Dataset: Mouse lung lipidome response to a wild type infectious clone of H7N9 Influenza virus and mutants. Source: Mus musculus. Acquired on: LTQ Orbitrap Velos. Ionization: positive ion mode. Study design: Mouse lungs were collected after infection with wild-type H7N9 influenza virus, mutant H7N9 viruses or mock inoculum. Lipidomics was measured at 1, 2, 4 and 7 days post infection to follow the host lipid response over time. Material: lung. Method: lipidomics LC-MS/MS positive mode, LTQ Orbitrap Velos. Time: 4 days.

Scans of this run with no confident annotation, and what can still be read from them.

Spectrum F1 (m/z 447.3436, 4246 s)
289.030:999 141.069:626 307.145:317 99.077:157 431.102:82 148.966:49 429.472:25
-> Tentative composition C28H47O4+. Much of the strong signal is not assigned to this ion.

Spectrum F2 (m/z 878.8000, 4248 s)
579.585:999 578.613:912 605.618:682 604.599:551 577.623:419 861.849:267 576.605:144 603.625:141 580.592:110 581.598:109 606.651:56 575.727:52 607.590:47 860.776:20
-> Tentative composition C55H106NO6+. What was isolated is the M+2 isotope of that ion.

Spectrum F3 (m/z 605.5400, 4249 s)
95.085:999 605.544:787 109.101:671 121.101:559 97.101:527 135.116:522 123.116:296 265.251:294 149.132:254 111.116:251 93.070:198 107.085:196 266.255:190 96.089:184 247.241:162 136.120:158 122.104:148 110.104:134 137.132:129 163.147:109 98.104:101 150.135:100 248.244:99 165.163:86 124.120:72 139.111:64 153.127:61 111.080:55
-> Fragments with one fitting formula: 165.163 C12H21+, 163.147 C12H19+, 153.127 C10H17O+, 149.132 C11H17+, 139.111 C9H15O+, 137.132 C10H17+, 135.116 C10H15+, 123.116 C9H15+, 121.101 C9H13+, 111.116 C8H15+, 111.080 C7H11O+, 109.101 C8H13+, 107.085 C8H11+, 97.101 C7H13+, 95.085 C7H11+, 93.070 C7H9+. Formula candidates: C34H73N2O6+ (score 0.13, explains 78%). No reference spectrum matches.

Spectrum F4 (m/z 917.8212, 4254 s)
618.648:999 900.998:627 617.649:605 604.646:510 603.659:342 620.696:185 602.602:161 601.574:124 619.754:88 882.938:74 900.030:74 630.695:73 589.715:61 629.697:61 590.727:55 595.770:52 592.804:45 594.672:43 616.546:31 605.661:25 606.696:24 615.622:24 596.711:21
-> Tentative composition C57H109N2O6+. This ion alone may not settle the call.

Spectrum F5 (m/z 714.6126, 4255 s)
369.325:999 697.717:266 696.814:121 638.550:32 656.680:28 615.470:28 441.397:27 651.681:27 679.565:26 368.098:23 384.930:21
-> Tentative composition C49H80NO2+. This scan alone may not settle the call. Much of the strong signal is not assigned to this ion.

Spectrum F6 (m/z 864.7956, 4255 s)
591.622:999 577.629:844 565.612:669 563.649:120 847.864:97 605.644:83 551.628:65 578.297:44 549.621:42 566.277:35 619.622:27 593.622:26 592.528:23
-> The ion is C54H106NO6+. This scan alone may not settle the call.

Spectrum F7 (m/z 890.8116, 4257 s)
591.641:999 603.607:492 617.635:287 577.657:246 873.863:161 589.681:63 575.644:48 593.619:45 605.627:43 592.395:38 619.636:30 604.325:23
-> Tentative composition C56H108NO6+.
Fragment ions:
- 575.644 C41H83+
- 591.641 C41H83O+
- 593.619 C40H81O2+
- 603.607 C41H79O2+

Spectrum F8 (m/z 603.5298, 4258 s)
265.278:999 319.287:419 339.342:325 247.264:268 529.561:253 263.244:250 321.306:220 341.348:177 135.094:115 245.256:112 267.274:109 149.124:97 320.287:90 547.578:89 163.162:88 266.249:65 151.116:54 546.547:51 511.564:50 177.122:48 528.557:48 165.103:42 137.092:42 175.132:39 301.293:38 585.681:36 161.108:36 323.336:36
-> The ion is C39H71O4+. This scan alone may not settle the call. Much of the strong signal is not assigned to this ion.
